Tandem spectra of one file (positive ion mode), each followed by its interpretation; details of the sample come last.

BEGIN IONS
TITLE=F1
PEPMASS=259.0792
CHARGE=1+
100.0758 30
115.0756 36 C6H11O2+
118.0863 18
142.0324 38
151.0730 77 C7H12NaO2+
165.0886 372
195.0993 180
201.0737 40 C7H14NaO5+ loss of C2H2O2
227.1254 51
259.0794 999 C9H16NaO7+ precursor
END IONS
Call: C9H16NaO7+; most likely C9H16O7 as [M+Na]+. No structure assigned. This ion alone may not settle the call. RT = 2.9 min

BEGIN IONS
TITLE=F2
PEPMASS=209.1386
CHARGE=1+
89.0599 638 C4H9O2+
93.0700 54 C7H9+
103.0755 999 C5H11O2+ (*CCOCCOC)
107.0857 63 C8H11+
109.1014 67 C8H13+
133.0861 202 C6H13O3+ loss of C3H8O2
135.0808 52
147.1018 56 C7H15O3+ (*CCOCCOCCOC)
149.0965 78
209.1389 220 C9H21O5+ precursor
END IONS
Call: [M+H]+ of C9H20O5, probably COCCOCCOCCOCCO. RT = 2.9 min.
Structure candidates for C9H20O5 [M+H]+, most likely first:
  0.79 COCCOCCOCCOCCO
  0.21 none of these

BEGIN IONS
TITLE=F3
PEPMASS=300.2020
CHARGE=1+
87.0443 37
89.0599 999 C4H9O2+ (*CCOCCO)
115.0755 42 C6H11O2+
117.0548 80 C5H9O3+
133.0861 638 C6H13O3+ (*CCOCCOCCO)
177.1124 179
195.1230 37
239.1492 34
240.1599 69
283.1756 492 C12H27O7+ loss of NH3
END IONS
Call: [M+NH4]+ of C12H26O7, probably Hexaethylene glycol, OCCOCCOCCOCCOCCOCCO. Class: Organooxygen compounds. RT = 3.0 min.
Structure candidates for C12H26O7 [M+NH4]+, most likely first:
  0.77 Hexaethylene glycol, OCCOCCOCCOCCOCCOCCO
  0.23 none of these

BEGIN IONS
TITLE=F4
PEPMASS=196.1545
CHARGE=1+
89.0598 691 C4H9O2+
91.0754 65 C4H11O2+
103.0754 54 C5H11O2+ (*COCCOCC)
113.9637 41
117.0911 999 C6H13O2+ (*CCOCCOCC)
133.0860 370 C6H13O3+ loss of C2H9NO
135.1016 22
136.0394 36
137.0598 39
179.1279 498 C8H19O4+ loss of NH3
END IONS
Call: [M+NH4]+ of C8H18O4, probably 2-[2-(2-Ethoxyethoxy)ethoxy]ethanol, CCOCCOCCOCCO. RT = 2.9 min.
Structure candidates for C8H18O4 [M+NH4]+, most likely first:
  0.74 2-[2-(2-Ethoxyethoxy)ethoxy]ethanol, CCOCCOCCOCCO
  0.26 none of these

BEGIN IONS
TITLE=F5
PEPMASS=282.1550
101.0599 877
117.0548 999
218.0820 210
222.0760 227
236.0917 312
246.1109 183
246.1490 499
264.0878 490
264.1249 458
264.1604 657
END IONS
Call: C11H24NO7+; most likely C11H20O7 as [M+NH4]+. No structure assigned. RT = 2.9 min

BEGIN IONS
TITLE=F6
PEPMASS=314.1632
87.0442 269 C4H7O2+
89.0599 638 C4H9O2+
103.0391 999 C4H7O3+
131.0704 215 C6H11O3+
133.0860 343 C6H13O3+
175.0967 116 C8H15O4+
177.1124 144 C8H17O4+
184.0640 193 C5H14NO4S+
297.1549 291
314.1636 739 C12H28NO6S+ precursor
END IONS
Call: Best ion formula, uncertain: C12H28NO6S+. RT = 2.8 min

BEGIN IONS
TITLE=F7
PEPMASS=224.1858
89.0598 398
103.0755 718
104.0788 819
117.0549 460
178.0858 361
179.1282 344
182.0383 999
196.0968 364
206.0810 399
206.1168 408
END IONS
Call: Ion formula C10H26NO4+; adduct and structure open. This scan alone may not settle the call. RT = 2.9 min

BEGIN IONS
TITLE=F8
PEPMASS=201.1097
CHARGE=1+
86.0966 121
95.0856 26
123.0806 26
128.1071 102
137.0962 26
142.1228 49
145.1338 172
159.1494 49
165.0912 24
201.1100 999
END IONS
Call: Low-mass fragments fit 128.1071 C7H14NO+. RT = 2.9 min

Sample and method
Source given for the study: environmental samples
Mass spectrometer: Q Exactive
Preparation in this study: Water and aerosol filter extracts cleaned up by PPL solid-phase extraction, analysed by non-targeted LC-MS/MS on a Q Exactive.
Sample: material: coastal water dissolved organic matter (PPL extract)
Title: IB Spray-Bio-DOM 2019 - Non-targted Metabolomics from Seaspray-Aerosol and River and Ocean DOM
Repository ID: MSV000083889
